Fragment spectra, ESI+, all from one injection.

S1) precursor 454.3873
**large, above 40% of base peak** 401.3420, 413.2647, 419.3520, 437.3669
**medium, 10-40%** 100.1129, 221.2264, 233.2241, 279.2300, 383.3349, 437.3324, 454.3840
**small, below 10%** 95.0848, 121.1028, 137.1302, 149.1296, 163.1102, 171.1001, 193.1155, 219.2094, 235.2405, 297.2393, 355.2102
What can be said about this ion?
Mass differences fit H2O + NH3 to 419.3520. Fragments with one fitting formula: 100.1129 C6H14N+, 95.0848 C7H11+. No formula scored well. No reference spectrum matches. tR 3.5 min.

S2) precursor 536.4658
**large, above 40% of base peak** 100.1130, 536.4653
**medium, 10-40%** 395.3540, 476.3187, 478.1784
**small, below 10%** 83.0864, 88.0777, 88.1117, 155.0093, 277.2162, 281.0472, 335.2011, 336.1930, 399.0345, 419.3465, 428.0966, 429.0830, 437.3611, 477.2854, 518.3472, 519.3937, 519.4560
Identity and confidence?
Fragments with one fitting formula: 100.1130 C6H14N+, 88.1117 C5H14N+, 83.0864 C6H11+. No formula scored well. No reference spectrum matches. tR 3.5 min.

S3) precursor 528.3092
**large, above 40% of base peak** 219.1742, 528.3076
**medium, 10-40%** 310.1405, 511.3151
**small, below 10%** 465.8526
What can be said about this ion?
Ranked ion formulas (unconfirmed): C27H47NO7P+, score 0.32. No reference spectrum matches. tR 3.7 min.

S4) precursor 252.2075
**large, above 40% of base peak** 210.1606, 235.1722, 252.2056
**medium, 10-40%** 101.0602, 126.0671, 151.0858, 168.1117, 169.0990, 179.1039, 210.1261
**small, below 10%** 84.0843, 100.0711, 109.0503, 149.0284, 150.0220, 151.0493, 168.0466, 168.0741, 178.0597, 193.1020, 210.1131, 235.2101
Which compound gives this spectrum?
Mass differences fit C3H6 to 210.1606. No formula scored well. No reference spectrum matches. tR 4.0 min.

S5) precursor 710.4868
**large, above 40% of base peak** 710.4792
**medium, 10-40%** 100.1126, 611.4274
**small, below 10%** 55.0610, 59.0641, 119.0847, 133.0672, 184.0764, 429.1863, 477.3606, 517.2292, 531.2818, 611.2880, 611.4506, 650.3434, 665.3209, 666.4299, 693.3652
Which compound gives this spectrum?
Fragments with one fitting formula: 119.0847 C9H11+, 100.1126 C6H14N+. No formula scored well. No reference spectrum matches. tR 4.0 min.

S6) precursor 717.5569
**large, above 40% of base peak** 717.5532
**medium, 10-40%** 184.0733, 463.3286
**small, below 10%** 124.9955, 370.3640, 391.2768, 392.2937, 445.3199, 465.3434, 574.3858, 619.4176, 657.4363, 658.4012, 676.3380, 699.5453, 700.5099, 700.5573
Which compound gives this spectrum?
Mass differences fit H2O to 699.5453. Ranked ion formulas (unconfirmed): C39H78N2O7P+, score 0.18. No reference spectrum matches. tR 4.3 min.

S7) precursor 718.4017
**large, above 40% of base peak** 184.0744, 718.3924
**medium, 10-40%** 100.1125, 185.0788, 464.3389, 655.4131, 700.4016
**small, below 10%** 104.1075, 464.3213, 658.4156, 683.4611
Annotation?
Fragments with one fitting formula: 104.1075 C5H14NO+, 100.1125 C6H14N+. No formula scored well. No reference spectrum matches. tR 4.3 min.

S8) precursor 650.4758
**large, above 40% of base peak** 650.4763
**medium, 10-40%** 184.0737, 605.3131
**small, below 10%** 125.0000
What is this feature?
Tentative composition C34H69NO8P+. Class: Glycerophospholipids. tR 4.5 min.
Assigned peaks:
184.0737 C5H15NO4P+
650.4763 C34H69NO8P+ (precursor)

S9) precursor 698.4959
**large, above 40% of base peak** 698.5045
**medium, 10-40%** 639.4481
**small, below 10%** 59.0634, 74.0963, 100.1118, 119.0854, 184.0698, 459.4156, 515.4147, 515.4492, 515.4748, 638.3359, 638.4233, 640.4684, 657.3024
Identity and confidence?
Fragments with one fitting formula: 100.1118 C6H14N+, 74.0963 C4H12N+. No formula scored well. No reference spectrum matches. tR 4.9 min.

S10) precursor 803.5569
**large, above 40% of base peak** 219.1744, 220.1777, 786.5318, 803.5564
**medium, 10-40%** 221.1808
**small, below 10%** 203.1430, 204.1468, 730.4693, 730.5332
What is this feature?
Tentative composition C48H73N4O6+. What was isolated is the M+2 isotope of that ion. tR 5.6 min.

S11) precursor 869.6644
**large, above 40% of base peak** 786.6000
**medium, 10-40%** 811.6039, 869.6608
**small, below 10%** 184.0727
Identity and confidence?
Tentative composition C49H92N2O8P+. tR 6.9 min.

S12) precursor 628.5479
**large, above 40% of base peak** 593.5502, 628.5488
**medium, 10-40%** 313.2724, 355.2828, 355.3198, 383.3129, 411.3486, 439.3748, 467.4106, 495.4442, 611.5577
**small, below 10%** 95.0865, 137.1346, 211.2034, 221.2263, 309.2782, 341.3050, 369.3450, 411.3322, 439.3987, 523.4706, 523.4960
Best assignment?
Composition C37H74NO6+; not identified further. Class: Glycerolipids. A better scan would help confirm this. tR 8.2 min.
Assigned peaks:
221.2263 C16H29+
309.2782 C20H37O2+
313.2724 C19H37O3+
341.3050 C21H41O3+
355.2828 C21H39O4+
355.3198 C22H43O3+
411.3486 C25H47O4+
467.4106 C29H55O4+
495.4442 C34H57NO+•
523.4706 C33H63O4+
628.5488 C37H74NO6+ (precursor)

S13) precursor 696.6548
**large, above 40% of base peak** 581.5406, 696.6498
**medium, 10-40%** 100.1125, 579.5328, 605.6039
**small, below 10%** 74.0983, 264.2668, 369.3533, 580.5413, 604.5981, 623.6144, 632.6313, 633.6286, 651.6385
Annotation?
Tentative composition C43H86NO5+. tR 8.4 min.
Assigned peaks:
100.1125 C6H14N+
369.3533 C27H45+
579.5328 C37H71O4+
696.6498 C43H86NO5+ (precursor)

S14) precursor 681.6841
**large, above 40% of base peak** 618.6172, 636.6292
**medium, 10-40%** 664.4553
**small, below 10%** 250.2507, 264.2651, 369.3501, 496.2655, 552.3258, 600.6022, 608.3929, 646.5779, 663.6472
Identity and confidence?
Mass differences fit C2H7N to 636.6292. Ranked ion formulas (unconfirmed): C43H89N2O3+, score 0.41. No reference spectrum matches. tR 8.7 min.

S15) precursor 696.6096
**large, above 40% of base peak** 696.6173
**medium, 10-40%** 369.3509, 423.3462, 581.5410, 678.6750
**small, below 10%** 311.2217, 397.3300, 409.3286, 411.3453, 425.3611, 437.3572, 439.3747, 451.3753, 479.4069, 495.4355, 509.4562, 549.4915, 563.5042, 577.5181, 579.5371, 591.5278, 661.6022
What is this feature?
Tentative composition C42H82NO6+. A better scan would help confirm this. tR 9.0 min.
Assigned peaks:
311.2217 C18H31O4+
369.3509 C27H45+
397.3300 C24H45O4+
411.3453 C25H47O4+
423.3462 C26H47O4+
425.3611 C26H49O4+
479.4069 C30H55O4+
509.4562 C32H61O4+
563.5042 C36H67O4+
577.5181 C37H69O4+
579.5371 C37H71O4+
696.6173 C42H82NO6+ (precursor)

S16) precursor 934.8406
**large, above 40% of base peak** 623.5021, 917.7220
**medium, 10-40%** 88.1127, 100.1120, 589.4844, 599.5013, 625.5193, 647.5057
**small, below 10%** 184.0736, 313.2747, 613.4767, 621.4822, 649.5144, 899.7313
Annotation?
Fragments with one fitting formula: 100.1120 C6H14N+, 88.1127 C5H14N+. No formula scored well. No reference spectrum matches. tR 9.5 min.

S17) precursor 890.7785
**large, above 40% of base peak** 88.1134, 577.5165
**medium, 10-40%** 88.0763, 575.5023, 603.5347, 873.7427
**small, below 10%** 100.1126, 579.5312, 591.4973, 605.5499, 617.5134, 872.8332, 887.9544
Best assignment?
Tentative composition C55H104NO7+. This spectrum alone may not be enough to confirm it. tR 10.1 min.
Assigned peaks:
575.5023 C37H67O4+
577.5165 C37H69O4+
591.4973 C37H67O5+
603.5347 C39H71O4+
605.5499 C39H73O4+
617.5134 C39H69O5+

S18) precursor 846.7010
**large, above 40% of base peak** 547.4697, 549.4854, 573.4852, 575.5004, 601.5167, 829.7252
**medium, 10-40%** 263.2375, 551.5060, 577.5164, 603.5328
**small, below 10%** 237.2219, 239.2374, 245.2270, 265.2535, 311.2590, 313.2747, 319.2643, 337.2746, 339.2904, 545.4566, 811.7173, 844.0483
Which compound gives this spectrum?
No formula scored well. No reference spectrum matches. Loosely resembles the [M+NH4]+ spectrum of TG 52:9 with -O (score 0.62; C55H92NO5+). tR 10.1 min.

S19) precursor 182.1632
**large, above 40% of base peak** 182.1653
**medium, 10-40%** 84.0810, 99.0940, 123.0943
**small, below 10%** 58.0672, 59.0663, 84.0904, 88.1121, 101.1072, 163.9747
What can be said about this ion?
Tentative composition C10H20N3+. tR 10.8 min.

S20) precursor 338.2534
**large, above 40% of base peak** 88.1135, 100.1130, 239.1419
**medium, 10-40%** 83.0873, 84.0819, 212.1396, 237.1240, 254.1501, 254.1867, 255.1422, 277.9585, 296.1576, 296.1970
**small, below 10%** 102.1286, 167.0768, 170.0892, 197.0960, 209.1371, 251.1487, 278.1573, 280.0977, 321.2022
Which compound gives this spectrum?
Fragments with one fitting formula: 102.1286 C6H16N+, 100.1130 C6H14N+. No formula scored well. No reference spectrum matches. tR 12.7 min.

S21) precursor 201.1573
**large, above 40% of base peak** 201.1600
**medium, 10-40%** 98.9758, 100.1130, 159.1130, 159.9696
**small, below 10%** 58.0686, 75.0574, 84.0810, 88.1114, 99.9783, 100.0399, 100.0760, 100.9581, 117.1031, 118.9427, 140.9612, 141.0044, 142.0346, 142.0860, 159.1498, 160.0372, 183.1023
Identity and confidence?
Fragments with one fitting formula: 159.1498 C8H19N2O+, 88.1114 C5H14N+. No formula scored well. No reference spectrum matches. tR 13.3 min.

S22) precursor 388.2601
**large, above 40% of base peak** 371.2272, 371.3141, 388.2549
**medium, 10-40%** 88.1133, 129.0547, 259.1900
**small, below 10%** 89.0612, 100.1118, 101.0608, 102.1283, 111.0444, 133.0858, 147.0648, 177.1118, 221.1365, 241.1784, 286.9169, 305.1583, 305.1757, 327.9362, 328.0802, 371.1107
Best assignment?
Fragments with one fitting formula: 111.0444 C6H7O2+, 102.1283 C6H16N+, 100.1118 C6H14N+. No formula scored well. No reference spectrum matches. tR 13.5 min.

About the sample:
Source: Homo sapiens
Study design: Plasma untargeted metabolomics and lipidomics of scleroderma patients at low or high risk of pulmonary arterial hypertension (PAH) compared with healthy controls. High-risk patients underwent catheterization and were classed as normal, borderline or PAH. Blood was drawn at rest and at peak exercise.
Sample metadata: treatment: rest; material: plasma; clinical group: healthy control; method: reversed-phase LC-MS, positive mode, QTOF
Project: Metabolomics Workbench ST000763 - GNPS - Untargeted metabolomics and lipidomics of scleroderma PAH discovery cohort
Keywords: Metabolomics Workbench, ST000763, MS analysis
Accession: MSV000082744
